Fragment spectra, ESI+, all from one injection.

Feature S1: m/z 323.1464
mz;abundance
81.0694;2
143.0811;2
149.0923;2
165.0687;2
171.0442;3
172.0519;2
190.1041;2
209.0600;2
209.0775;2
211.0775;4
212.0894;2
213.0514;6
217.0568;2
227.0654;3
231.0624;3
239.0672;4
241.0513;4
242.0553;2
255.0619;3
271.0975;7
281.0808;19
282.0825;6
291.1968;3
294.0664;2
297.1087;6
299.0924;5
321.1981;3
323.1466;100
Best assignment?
Small ions: 143.0811 C6H11N2O2+, 81.0694 C6H9+. No confident formula. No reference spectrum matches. Retention time: 382 s.

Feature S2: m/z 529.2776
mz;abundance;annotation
119.0864;2;
121.1058;2;
127.0150;3;C7H4NaO+
130.0678;2;
145.0993;2;
157.1024;3;
161.0990;3;
175.1174;2;
179.0753;2;
181.0906;2;
187.1517;3;
217.1630;4;
241.2032;2;
259.1022;2;
282.0830;5;
288.0903;3;
327.1962;2;
361.2328;2;C20H34NaO4+
365.2292;28;
366.2311;6;
381.2482;2;C18H37O8+
403.2876;2;
450.3256;2;
513.3178;2;
526.2852;2;
527.2559;2;
527.3658;2;
529.2763;100;precursor
Best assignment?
Best ion formula, uncertain: C28H42NaO8+. This scan alone may not settle the call. Estimated probability 0.64. Retention time: 383 s.
Possible structures for C28H42O8 [M+Na]+ (probability): 10% C=C1CC2OC3C4C(CC(C)C(OC(=O)CCC)C24)C(C)COC3(C)C(OC(C)=O)CC1OC(C)=O; 4% klyxumollin A, C=C1C(OC(C)=O)C(OC(C)=O)C(C(C)C)C2C1C1CC(C)C(=O)CCC(C)(OC(=O)CCC)C2O1; 86% other

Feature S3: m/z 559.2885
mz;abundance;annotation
97.0273;1;
181.0825;1;
205.0491;1;
210.0592;1;
260.1669;1;
262.1384;1;
265.1665;1;
266.1544;1;
272.0953;1;
299.1626;1;
299.2647;1;
300.1355;1;
301.1329;1;
315.1989;3;
323.1481;1;
331.1847;8;
332.1917;2;
339.0589;1;
346.0354;1;
365.2310;34;C21H33O5+
366.2354;6;
417.1829;1;
439.2859;1;
451.1282;1;
467.1771;1;
518.3072;1;
540.3063;1;
559.2888;100;precursor
What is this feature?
Best ion formula, uncertain: C29H44NaO9+. This scan alone may not settle the call. Estimated probability 0.79. Retention time: 383 s.
Possible structures for C29H44O9 [M+Na]+ (probability): 10% CCC(C)C(=O)OC1CCC2(CO2)C2(COC(C)=O)C(OC(C)=O)CC(C)C(C)(C3CC4CCOC4O3)C12; 7% Ajubractin C, CCC(C)C(=O)OC1CCC2C(C)(C3CC4CCOC4O3)C(C)CC(OC(C)=O)C2(COC(C)=O)C12CO2; 83% other

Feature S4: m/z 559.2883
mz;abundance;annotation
85.0322;1;
111.0442;1;C6H7O2+
117.0911;1;C6H13O2+
118.0925;1;
121.0673;1;
165.0520;4;C7H10NaO3+
175.0403;1;
199.1547;1;
202.0147;1;
259.0894;1;
266.1560;1;
313.2070;1;
315.1967;4;
331.1928;3;
339.1404;1;C15H24NaO7+
349.1600;2;C17H26NaO6+
365.2297;26;
366.2321;7;
367.2352;2;
428.1900;3;
448.2563;2;
481.1726;1;
520.8221;2;
540.2228;1;
540.3109;2;
551.5491;1;
557.3055;1;
559.2883;100;precursor
What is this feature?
Best ion formula, uncertain: C29H44NaO9+. This scan alone may not settle the call. Estimated probability 0.79. Retention time: 384 s.
Possible structures for C29H44O9 [M+Na]+ (probability): 10% CCC(C)C(=O)OC1CCC2(CO2)C2(COC(C)=O)C(OC(C)=O)CC(C)C(C)(C3CC4CCOC4O3)C12; 7% Ajubractin C, CCC(C)C(=O)OC1CCC2C(C)(C3CC4CCOC4O3)C(C)CC(OC(C)=O)C2(COC(C)=O)C12CO2; 83% other

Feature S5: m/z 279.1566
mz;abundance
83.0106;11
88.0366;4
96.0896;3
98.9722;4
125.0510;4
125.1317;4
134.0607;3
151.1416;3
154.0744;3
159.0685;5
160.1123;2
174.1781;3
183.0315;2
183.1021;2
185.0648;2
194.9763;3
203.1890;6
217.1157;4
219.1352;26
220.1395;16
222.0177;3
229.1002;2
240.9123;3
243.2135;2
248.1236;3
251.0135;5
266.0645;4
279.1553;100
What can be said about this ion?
Best ion formula, uncertain: C14H24NaO4+. Retention time: 386 s.

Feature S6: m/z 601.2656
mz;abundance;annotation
115.0385;2;
125.0581;3;
144.0892;2;
150.0607;2;
153.0724;3;
212.9820;4;C6H6NaO5S+
239.0772;3;
243.1689;4;
249.0061;5;C8H9O7S+
275.1617;2;
279.1595;4;
327.1621;3;
341.0458;4;C12H14NaO10+
344.1667;2;
345.2391;9;
346.2414;4;
351.0481;3;
353.2626;4;
375.2502;88;
376.2550;22;
417.2570;2;
453.6593;2;
583.2529;7;C27H44NaO10S+ (H2O lost)
584.2534;5;
585.2778;3;
599.2485;2;
599.3480;2;
601.2650;100;precursor
Which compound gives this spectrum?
Best ion formula, uncertain: C27H46NaO11S+. This scan alone may not settle the call. Estimated probability 0.79. Retention time: 387 s.

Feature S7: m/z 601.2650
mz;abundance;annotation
115.0362;4;C3H8NaO3+
119.0845;3;C9H11+
163.1432;4;
181.0832;3;C8H14NaO3+
230.9870;4;
239.1448;3;
243.1715;4;C15H24NaO+
249.0048;4;C8H9O7S+
259.1005;3;C8H19O9+
301.1953;5;
341.0493;6;C9H18NaO10S+
345.2378;10;C20H34NaO3+
349.1606;5;C17H26NaO6+
361.2308;3;
375.2502;76;
376.2549;25;
377.2583;4;
419.1416;4;
485.2081;3;
485.2948;4;
509.2048;3;
583.2488;14;
584.2563;5;
585.2701;3;
591.2514;3;
599.1827;3;
599.3461;3;
601.2629;100;precursor
Best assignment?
Best ion formula, uncertain: C27H46NaO11S+. Estimated probability 0.69. Retention time: 388 s.

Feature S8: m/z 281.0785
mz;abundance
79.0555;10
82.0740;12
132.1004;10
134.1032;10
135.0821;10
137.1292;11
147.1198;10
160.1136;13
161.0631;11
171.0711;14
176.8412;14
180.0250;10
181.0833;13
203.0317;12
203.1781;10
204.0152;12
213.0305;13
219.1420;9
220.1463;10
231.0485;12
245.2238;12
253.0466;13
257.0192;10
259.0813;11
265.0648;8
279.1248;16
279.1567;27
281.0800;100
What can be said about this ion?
Precursor loses C2H4 to 253.0466, C6H6 to 203.0317. No confident formula. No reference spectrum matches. Retention time: 388 s.

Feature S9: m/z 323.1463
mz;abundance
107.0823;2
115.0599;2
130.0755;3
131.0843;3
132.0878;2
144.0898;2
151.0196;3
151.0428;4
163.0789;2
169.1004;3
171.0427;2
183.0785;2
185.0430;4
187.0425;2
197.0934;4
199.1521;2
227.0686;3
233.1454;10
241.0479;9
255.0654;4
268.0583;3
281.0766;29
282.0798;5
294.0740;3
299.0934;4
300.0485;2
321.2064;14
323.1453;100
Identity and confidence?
Small ions: 169.1004 C13H13+, 131.0843 C10H11+. No confident formula. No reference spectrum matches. Retention time: 388 s.

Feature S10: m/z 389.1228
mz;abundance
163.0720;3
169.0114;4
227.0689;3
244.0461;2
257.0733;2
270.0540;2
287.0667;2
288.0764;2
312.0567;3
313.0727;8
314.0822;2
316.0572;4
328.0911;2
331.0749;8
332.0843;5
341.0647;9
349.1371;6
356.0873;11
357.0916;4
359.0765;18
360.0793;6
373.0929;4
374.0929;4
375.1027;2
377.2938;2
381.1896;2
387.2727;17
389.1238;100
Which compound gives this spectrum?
Likely formula C20H20O8 ([M+H]+, ion C20H21O8+). Retention time: 390 s.

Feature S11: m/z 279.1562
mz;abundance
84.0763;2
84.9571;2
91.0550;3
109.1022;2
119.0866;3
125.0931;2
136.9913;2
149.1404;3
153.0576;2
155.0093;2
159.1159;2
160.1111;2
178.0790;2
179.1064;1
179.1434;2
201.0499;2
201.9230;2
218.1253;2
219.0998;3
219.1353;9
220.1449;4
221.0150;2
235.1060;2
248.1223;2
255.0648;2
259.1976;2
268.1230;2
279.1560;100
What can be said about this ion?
Best ion formula, uncertain: C14H24NaO4+. Retention time: 394 s.

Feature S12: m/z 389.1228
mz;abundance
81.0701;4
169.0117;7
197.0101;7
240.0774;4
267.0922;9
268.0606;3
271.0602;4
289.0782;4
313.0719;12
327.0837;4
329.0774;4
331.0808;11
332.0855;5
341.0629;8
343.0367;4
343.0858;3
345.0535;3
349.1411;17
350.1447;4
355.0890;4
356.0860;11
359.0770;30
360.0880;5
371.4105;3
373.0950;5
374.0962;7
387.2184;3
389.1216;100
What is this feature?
Likely formula C20H20O8 ([M+H]+, ion C20H21O8+). Retention time: 394 s.

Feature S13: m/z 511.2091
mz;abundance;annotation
265.0837;5;
267.0994;100;C17H15O3+
268.1019;21;
269.1017;3;
269.2073;16;
285.1086;19;C15H18NaO4+
286.1124;4;
395.1482;2;
395.6562;3;
509.2310;2;
Annotation?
Best ion formula, uncertain: C30H32NaO6+. Estimated probability 0.67. Retention time: 396 s.

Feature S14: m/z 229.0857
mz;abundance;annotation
111.0424;2;
112.0458;1;
125.0587;1;C7H9O2+
131.0478;2;C9H7O+ (C5H6O2 lost)
136.1209;1;
141.0690;1;C11H9+ (C3H4O3 lost)
145.1029;1;
147.0458;1;
155.0850;1;C12H11+ (C2H2O3 lost)
158.0711;1;C11H10O+•
159.0437;3;C10H7O2+ (C4H6O lost)
173.0578;1;
175.0388;8;C10H7O3+ (C4H6 lost)
176.0431;1;
181.1221;5;
182.1261;12;
183.0802;1;C13H11O+ (CH2O2 lost)
183.1288;1;
185.0593;2;C12H9O2+ (C2H4O lost)
187.0378;3;C11H7O3+ (C3H6 lost)
187.0701;1;
188.0421;1;
201.0553;2;
211.0765;1;
213.0543;5;C13H9O3+ (CH4 lost)
214.0606;4;C13H10O3+•
215.0658;1;
229.0860;100;precursor
Which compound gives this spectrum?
Likely formula C14H12O3 ([M+H]+, ion C14H13O3+). Estimated probability 0.91. Retention time: 400 s.
Possible structures for C14H12O3 [M+H]+ (probability): 18% Seselin, CC1(C)C=Cc2c(ccc3ccc(=O)oc23)O1; 11% Xanthyletin, CC1(C)C=Cc2cc3ccc(=O)oc3cc2O1; 71% other

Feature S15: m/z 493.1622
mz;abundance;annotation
95.0878;1;
119.0842;1;
165.0965;1;
251.0675;6;C14H12NaO3+
252.0694;1;
257.1527;3;C17H21O2+
264.9977;1;
265.0364;1;
265.0829;17;C15H14NaO3+
266.0901;3;C15H15NaO3+•
267.0950;1;
267.1366;1;
269.2090;8;
270.2093;1;
333.1740;1;
353.1786;1;
490.2537;1;
490.2889;1;
490.3426;3;
491.1786;1;
491.3549;1;
493.1623;100;precursor
Which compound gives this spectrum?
Likely formula C29H26O6 ([M+Na]+, ion C29H26NaO6+). This scan alone may not settle the call. Estimated probability 0.79. Retention time: 401 s.

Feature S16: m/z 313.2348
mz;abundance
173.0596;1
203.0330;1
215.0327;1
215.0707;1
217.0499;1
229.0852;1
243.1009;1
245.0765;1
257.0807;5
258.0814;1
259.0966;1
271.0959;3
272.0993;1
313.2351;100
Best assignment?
The ion is C16H34NaO4+. This ion alone may not settle the call. Retention time: 402 s.

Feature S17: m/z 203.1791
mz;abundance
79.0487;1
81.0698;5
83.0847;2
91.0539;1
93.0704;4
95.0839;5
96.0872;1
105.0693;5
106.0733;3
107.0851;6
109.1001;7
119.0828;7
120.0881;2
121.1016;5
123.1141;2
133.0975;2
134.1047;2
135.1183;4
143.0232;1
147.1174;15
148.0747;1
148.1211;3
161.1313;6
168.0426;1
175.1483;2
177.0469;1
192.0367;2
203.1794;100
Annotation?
The ion is C15H23+. This scan alone may not settle the call. Retention time: 402 s.

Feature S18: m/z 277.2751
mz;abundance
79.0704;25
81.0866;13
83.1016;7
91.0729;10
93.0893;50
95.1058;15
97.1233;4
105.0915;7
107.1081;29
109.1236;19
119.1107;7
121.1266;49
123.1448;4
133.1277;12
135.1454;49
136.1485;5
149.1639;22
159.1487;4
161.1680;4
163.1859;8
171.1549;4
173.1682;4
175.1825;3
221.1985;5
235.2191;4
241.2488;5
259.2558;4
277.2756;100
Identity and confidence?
No confident formula. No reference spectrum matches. Retention time: 403 s.

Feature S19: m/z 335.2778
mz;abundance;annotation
85.0996;29;
86.1025;5;
89.0588;53;
95.0828;8;
99.1158;17;C7H15+
107.0678;4;
121.0279;5;
133.0853;51;
141.1628;13;C10H21+
151.0962;7;C6H15O4+
176.0504;4;
177.1128;12;
195.1226;100;C8H19O5+
196.1274;12;
201.0486;5;
202.1043;3;
229.2135;5;
236.1034;4;
261.2361;4;
287.1204;3;
304.0712;4;
306.0967;4;
307.0596;9;
319.0958;18;
321.0705;15;
322.0829;13;
333.1653;7;
335.2764;92;precursor
What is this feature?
Likely formula C18H38O5 ([M+H]+, ion C18H39O5+). This scan alone may not settle the call. Estimated probability 0.78. Retention time: 406 s.
Possible structures for C18H38O5 [M+H]+ (probability): 27% 2-[2-[2-(2-decoxyethoxy)ethoxy]ethoxy]ethanol, CCCCCCCCCCOCCOCCOCCOCCO; 3% 2-[2-[2-[2-(3-methylnonoxy)ethoxy]ethoxy]ethoxy]ethanol, CCCCCCC(C)CCOCCOCCOCCOCCO; 3% 2-[2-[2-[2-(2-methylnonoxy)ethoxy]ethoxy]ethoxy]ethanol, CCCCCCCC(C)COCCOCCOCCOCCO; 67% other

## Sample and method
Source: Citrus sinensis
Acquired on: maXis 4G
Study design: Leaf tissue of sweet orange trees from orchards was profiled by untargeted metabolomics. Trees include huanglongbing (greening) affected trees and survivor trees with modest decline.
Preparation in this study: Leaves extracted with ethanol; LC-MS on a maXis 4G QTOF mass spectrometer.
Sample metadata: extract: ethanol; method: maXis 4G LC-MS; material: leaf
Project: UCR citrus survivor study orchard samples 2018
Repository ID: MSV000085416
